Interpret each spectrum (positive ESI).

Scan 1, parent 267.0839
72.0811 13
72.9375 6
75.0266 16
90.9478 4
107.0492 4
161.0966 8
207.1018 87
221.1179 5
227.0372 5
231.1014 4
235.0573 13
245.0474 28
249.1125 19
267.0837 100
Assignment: Mass differences fit CH4O to 235.0573. The ion is C11H16NaO6+. Another ion of the same compound would help confirm this. Some main peaks are unassigned, so the spectrum may be mixed. Retention 2.8 min.

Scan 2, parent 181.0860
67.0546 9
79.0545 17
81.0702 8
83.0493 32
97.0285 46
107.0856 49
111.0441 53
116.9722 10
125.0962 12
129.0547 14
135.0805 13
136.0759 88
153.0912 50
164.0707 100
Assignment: Mass differences fit CO to 153.0912, CH2O2 to 135.0805, C2H2O3 to 107.0856. Fragments: 153.0912 C9H13O2+, 111.0441 C6H7O2+, 107.0856 C8H11+, 97.0285 C5H5O2+. Tentative composition C10H13O3+. Confidence 0.73. Retention 2.8 min.

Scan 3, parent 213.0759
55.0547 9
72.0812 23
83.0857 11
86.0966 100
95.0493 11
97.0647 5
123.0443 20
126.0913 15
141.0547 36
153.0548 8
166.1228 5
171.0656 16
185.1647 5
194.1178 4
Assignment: Mass differences fit C2H2O to 171.0656. Small ions: 153.0548 C8H9O3+, 141.0547 C7H9O3+, 123.0443 C7H7O2+, 95.0493 C6H7O+, 83.0857 C6H11+, 55.0547 C4H7+. No confident formula. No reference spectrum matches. Retention 2.9 min.

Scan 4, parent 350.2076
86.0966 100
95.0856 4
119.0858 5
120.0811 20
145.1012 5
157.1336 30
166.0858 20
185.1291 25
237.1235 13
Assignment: Main product ions: 157.1336 C8H17N2O+, 86.0966 C5H12N+. [M+H]+ of C18H27N3O4; probably Ile-Ala-Phe, CCC(C)C(N)C(=O)NC(C)C(=O)NC(Cc1ccccc1)C(=O)O or a near isomer. Class: Polypeptides. Confidence 0.72. Retention 2.9 min.
Structure candidates for C18H27N3O4 [M+H]+, most likely first: 0.72 Ile-Ala-Phe, CCC(C)C(N)C(=O)NC(C)C(=O)NC(Cc1ccccc1)C(=O)O; 0.06 Leu-Ala-Phe, CC(C)CC(N)C(=O)NC(C)C(=O)NC(Cc1ccccc1)C(=O)O; 0.22 other

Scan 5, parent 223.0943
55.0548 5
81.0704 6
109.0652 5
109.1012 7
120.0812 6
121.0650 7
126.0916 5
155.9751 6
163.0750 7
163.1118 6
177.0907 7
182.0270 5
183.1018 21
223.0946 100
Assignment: Small ions: 120.0812 C8H10N+, 109.1012 C8H13+, 109.0652 C7H9O+, 81.0704 C6H9+, 55.0548 C4H7+. Often a marker: 120.0812 (phenylalanine immonium); isomers are possible. No confident formula. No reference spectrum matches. Retention 2.9 min.

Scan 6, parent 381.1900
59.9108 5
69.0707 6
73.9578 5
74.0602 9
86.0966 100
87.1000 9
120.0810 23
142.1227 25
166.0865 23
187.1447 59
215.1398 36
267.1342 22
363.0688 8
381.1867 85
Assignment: Small ions: 142.1227 C8H16NO+, 120.0810 C8H10N+, 86.0966 C5H12N+, 74.0602 C3H8NO+. Often a marker: 120.0810 (phenylalanine immonium), 86.0966 (leucine or isoleucine immonium); isomers are possible. No confident formula. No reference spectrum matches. Retention 2.9 min.

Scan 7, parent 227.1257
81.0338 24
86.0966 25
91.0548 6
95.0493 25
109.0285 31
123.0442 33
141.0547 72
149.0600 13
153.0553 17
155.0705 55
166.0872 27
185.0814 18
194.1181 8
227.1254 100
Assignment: Small ions: 166.0872 C9H12NO2+, 155.0705 C8H11O3+, 153.0553 C8H9O3+, 86.0966 C5H12N+. Often a marker: 86.0966 (leucine or isoleucine immonium); isomers are possible. No confident formula. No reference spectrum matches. Retention 2.9 min.

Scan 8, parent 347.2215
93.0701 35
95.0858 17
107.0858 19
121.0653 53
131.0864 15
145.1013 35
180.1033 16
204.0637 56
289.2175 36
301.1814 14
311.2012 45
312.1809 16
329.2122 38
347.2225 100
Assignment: Mass differences fit H2O to 329.2122, 2 H2O to 311.2012. Small ions: 145.1013 C11H13+, 131.0864 C10H11+, 121.0653 C8H9O+, 107.0858 C8H11+, 95.0858 C7H11+, 93.0701 C7H9+. No confident formula. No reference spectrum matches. Retention 2.9 min.

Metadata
Sample origin: Rattus norvegicus
Acquired on: Q Exactive
Preparation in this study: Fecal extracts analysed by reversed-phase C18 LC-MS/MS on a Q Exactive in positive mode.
Material: feces
Setting: chronic disruption of rhythms
Treatment: prebiotic diet
Project: ONR Primary - Rat - fecal
